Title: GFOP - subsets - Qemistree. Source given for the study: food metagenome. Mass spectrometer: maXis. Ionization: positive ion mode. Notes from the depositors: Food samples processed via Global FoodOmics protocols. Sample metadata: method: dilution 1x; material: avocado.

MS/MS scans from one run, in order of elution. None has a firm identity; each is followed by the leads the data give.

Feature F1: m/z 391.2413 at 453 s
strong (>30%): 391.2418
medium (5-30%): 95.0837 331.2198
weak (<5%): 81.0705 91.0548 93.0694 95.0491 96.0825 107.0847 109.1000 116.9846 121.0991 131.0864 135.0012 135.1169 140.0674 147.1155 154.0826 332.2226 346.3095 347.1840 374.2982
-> Ion formula C21H36NaO5+; adduct and structure open. This scan alone may not settle the call.
Peaks:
- 81.0705 C6H9+
- 91.0548 C7H7+
- 93.0694 C7H9+
- 95.0491 C6H7O+
- 131.0864 C10H11+
- 135.1169 C10H15+
- 347.1840 C18H28NaO5+
- 391.2418 precursor

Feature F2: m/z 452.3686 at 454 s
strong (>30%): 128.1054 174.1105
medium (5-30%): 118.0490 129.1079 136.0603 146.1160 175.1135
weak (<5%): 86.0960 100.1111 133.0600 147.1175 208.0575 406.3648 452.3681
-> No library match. Candidate ion formulas, none certain: C27H50NO4+ (84% of fragment height). Small ions: 118.0490 C4H8NO3+.

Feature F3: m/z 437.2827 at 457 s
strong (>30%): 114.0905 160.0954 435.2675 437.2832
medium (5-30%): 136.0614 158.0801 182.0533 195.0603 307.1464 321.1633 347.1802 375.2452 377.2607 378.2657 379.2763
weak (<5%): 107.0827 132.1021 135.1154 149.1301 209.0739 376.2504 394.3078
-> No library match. No confident formula. Neutral losses: C2H4O2 to 377.2607.

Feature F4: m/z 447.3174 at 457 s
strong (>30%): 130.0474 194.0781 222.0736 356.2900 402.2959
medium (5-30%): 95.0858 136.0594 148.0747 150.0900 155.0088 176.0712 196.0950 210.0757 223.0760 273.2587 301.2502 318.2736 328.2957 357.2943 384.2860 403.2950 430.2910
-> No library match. No confident formula. Neutral losses: NH3 to 430.2910, CH3NO to 402.2959, C5H7NO3 to 318.2736.

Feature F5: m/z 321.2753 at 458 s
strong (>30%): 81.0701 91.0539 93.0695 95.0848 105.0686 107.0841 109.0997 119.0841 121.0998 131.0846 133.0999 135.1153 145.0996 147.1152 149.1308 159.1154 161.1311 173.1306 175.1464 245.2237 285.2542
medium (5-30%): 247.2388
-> Likely formula C21H36O2 ([M+H]+, ion C21H37O2+).
Peaks:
- 81.0701 C6H9+
- 91.0539 C7H7+
- 93.0695 C7H9+
- 95.0848 C7H11+
- 105.0686 C8H9+
- 107.0841 C8H11+
- 109.0997 C8H13+
- 119.0841 C9H11+
- 121.0998 C9H13+
- 131.0846 C10H11+
- 133.0999 C10H13+
- 135.1153 C10H15+
- 145.0996 C11H13+
- 147.1152 C11H15+
- 149.1308 C11H17+
- 159.1154 C12H15+
- 161.1311 C12H17+
- 173.1306 C13H17+
- 175.1464 C13H19+
- 245.2237 C18H29+
- 285.2542 C21H33+
Structure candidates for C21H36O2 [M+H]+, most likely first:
- pregnanediol, CC(O)C1CCC2C3CCC4CC(O)CCC4(C)C3CCC12C, p=0.28
- bolasterone m, CC1CC2CC(O)CCC2(C)C2CCC3(C)C(CCC3(C)O)C12, p=0.05
- other, p=0.67

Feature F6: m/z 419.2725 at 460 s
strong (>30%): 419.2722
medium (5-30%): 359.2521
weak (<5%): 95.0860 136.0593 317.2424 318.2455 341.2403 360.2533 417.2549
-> Best ion formula, uncertain: C23H40NaO5+. This scan alone may not settle the call.
Peaks:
- 95.0860 C7H11+
- 317.2424 C19H34NaO2+
- 359.2521 C21H36NaO3+
- 419.2722 precursor

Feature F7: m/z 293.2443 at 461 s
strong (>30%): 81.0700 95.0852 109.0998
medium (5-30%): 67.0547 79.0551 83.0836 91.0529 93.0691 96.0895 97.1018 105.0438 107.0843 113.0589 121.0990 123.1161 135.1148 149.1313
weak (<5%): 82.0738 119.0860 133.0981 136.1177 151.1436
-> A weak lead: FA 18:3 methyl ester, C19H32O2, [M+H]+.
Peaks:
- 67.0547 C5H7+
- 79.0551 C6H7+
- 81.0700 C6H9+
- 83.0836 C6H11+
- 91.0529 C7H7+
- 93.0691 C7H9+
- 95.0852 C7H11+
- 97.1018 C7H13+
- 107.0843 C8H11+
- 109.0998 C8H13+
- 113.0589 C6H9O2+
- 123.1161 C9H15+
- 135.1148 C10H15+
- 149.1313 C11H17+

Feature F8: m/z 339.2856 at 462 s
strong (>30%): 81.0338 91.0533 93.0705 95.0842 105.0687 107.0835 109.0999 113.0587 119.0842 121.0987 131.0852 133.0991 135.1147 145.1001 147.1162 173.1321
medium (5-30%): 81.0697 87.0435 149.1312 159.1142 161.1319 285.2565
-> Best ion formula, uncertain: C21H39O3+.
Peaks:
- 81.0338 C5H5O+
- 81.0697 C6H9+
- 87.0435 C4H7O2+
- 91.0533 C7H7+
- 93.0705 C7H9+
- 95.0842 C7H11+
- 105.0687 C8H9+
- 107.0835 C8H11+
- 109.0999 C8H13+
- 113.0587 C6H9O2+
- 119.0842 C9H11+
- 131.0852 C10H11+
- 145.1001 C11H13+
- 147.1162 C11H15+
- 149.1312 C11H17+
- 161.1319 C12H17+
- 173.1321 C13H17+
- 285.2565 C21H33+
